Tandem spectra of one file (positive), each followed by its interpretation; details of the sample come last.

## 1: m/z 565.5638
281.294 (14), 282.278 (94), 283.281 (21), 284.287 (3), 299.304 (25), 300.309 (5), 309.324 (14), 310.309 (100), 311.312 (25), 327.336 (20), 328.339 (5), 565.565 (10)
Likely N-[2-(hexadecanoylamino)ethyl]octadecanamide, CCCCCCCCCCCCCCCCCC(=O)NCCNC(=O)CCCCCCCCCCCCCCC or a close isomer (C36H72N2O2, [M+H]+). Class: Fatty Acyls. (p = 0.73). Elutes at 606 s.
Peak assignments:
  565.565 precursor
  327.336 C20H43N2O+
  310.309 C20H40NO+
  309.324 C20H41N2+
  299.304 C18H39N2O+
  282.278 C18H36NO+
  281.294 C18H37N2+
Candidates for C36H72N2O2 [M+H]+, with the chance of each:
  N-[2-(hexadecanoylamino)ethyl]octadecanamide, CCCCCCCCCCCCCCCCCC(=O)NCCNC(=O)CCCCCCCCCCCCCCC 0.73
  something else 0.27

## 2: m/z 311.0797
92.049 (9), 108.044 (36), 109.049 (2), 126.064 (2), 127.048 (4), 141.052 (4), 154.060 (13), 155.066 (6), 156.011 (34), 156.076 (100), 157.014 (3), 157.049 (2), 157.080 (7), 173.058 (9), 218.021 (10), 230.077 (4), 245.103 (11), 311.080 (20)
Likely Sulfadimethoxine, COc1cc(NS(=O)(=O)c2ccc(N)cc2)nc(OC)n1 (C12H14N4O4S, [M+H]+). Class: Benzene and substituted derivatives. (p = 0.79). Elutes at 226 s.
Peak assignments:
  311.080 precursor
  245.103 C12H13N4O2+ (loss of H2O2S)
  218.021 C6H8N3O4S+ (piece *S(=O)(=O)Nc1cc(OC)nc(OC)n1)
  156.076 C6H10N3O2+ (piece *Nc1cc(OC)nc(OC)n1)
  156.011 C6H6NO2S+ (piece *S(=O)(=O)c1ccc(N)cc1)
  154.060 C6H8N3O2+ (piece *Nc1cc(OC)nc(OC)n1)
  108.044 C6H6NO+
  92.049 C6H6N+ (piece *c1ccc(N)cc1)
Candidates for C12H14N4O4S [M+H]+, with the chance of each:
  Sulfadimethoxine, COc1cc(NS(=O)(=O)c2ccc(N)cc2)nc(OC)n1 0.79
  sulphamoprine, COc1cc(OC)nc(NS(=O)(=O)c2ccc(N)cc2)n1 0.09
  Sulfadoxine, COc1ncnc(NS(=O)(=O)c2ccc(N)cc2)c1OC 0.05
  something else 0.07

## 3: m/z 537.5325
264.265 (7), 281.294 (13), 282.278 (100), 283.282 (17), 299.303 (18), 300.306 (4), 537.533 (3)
Tentatively N-[2-(hexadecanoylamino)ethyl]hexadecanamide, CCCCCCCCCCCCCCCC(=O)NCCNC(=O)CCCCCCCCCCCCCCC or a related isomer (C34H68N2O2, [M+H]+). Class: Fatty Acyls. (p = 0.68). Elutes at 585 s.
Peak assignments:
  537.533 precursor
  299.303 C18H39N2O+
  282.278 C18H36NO+
  281.294 C18H37N2+
Candidates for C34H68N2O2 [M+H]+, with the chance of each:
  N-[2-(hexadecanoylamino)ethyl]hexadecanamide, CCCCCCCCCCCCCCCC(=O)NCCNC(=O)CCCCCCCCCCCCCCC 0.68
  something else 0.32

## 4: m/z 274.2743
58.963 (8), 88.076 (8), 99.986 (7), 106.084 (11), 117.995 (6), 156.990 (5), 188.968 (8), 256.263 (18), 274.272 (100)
Tentative composition C16H36NO2+. A better scan would help confirm this. Elutes at 307 s.

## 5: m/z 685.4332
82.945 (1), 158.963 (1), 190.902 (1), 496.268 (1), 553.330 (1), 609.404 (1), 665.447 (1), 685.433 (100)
Tentative composition C42H63NaO4P+. Another ion of the same compound would help confirm this. Elutes at 626 s.

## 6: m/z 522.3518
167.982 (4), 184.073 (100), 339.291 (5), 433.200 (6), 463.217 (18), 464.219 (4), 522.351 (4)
Tentative composition C26H53NO7P+. (p = 0.84). Elutes at 377 s.
Peak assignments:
  522.351 precursor
  184.073 C5H15NO4P+

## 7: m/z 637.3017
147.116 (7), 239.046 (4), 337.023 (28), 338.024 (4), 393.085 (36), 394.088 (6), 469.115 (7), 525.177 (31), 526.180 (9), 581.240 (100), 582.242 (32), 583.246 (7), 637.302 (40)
Tentative composition C33H51O8P2+. (p = 0.58). Elutes at 475 s.
Peak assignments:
  637.302 precursor
  581.240 C29H43O8P2+ (loss of C4H8)
  525.177 C25H35O8P2+
  469.115 C21H27O8P2+
  393.085 C15H23O8P2+
  337.023 C11H15O8P2+
  239.046 C11H12O4P+
  147.116 C11H15+
Candidates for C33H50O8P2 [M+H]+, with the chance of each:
  CC(C)(C)c1ccc(OP2(=O)OCC3(CO2)COP(=O)(Oc2ccc(C(C)(C)C)cc2C(C)(C)C)OC3)c(C(C)(C)C)c1 0.47
  something else 0.53

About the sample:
Organism or sample type: Homo sapiens
Instrument: impact
Material: intestinal biopsy
Clinical group: inflammatory bowel disease
